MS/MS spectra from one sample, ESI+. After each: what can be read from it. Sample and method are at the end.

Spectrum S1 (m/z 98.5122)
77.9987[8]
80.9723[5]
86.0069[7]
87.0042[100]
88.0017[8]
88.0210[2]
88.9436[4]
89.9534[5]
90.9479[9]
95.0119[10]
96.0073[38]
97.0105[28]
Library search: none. No confident formula. Retention 11.2 min.

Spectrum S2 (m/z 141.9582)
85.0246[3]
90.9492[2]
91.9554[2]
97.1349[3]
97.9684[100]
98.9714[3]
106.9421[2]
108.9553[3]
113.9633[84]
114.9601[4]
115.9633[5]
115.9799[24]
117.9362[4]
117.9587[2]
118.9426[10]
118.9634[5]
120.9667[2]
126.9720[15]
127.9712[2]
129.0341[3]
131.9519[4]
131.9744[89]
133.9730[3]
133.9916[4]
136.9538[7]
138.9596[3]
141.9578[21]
Likely inorganic or metal-containing ion. Retention 11.2 min.

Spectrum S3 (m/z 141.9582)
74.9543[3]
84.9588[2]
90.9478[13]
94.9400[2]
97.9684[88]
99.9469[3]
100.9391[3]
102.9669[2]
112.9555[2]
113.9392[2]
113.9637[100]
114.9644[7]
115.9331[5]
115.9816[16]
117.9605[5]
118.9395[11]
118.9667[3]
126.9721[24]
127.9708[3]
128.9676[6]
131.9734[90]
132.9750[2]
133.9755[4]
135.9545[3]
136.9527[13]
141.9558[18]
Likely inorganic or metal-containing ion. Retention 11.2 min.

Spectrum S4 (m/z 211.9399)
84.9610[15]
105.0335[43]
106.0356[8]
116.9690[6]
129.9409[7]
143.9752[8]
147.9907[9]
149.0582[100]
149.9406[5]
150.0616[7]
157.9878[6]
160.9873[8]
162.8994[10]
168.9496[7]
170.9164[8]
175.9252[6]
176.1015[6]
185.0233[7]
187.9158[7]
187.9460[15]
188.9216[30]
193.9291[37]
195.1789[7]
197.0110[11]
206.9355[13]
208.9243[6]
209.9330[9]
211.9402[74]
Best ion formula, uncertain: C3H3NO6PS+. This scan alone may not settle the call. Some main peaks are unassigned, so the spectrum may be mixed. Retention 11.2 min.

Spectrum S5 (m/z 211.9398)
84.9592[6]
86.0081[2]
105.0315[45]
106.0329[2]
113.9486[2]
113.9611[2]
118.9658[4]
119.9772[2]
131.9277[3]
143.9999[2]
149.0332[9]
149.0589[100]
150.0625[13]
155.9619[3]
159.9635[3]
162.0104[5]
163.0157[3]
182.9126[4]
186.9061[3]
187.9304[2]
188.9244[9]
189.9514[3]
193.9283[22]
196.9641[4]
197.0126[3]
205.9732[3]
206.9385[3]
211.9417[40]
Best ion formula, uncertain: C3H3NO6PS+. This scan alone may not settle the call. Some main peaks are unassigned, so the spectrum may be mixed. Retention 11.2 min.

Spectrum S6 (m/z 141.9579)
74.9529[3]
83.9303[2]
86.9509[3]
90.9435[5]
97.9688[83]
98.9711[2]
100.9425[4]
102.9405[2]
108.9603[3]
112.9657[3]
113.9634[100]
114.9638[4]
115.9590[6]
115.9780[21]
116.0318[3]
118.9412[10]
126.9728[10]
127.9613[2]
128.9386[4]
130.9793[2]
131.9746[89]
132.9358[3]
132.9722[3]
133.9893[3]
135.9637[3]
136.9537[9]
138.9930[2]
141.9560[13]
Likely inorganic or metal-containing ion. Retention 11.2 min.

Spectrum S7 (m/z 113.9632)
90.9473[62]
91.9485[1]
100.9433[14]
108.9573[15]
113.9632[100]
Likely inorganic or metal-containing ion. Retention 11.2 min.

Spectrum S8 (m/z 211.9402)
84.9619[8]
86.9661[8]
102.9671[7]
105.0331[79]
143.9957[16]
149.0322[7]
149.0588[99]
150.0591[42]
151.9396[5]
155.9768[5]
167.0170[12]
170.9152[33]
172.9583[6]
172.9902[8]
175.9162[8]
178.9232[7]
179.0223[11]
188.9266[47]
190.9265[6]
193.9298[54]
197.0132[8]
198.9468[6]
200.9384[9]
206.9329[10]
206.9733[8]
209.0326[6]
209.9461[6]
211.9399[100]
Best ion formula, uncertain: C3H3NO6PS+. This scan alone may not settle the call. Some main peaks are unassigned, so the spectrum may be mixed. Retention 11.2 min.

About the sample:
Species: Homo sapiens
Acquired on: maXis
Material: feces
Study: Danone fermentation study
Repository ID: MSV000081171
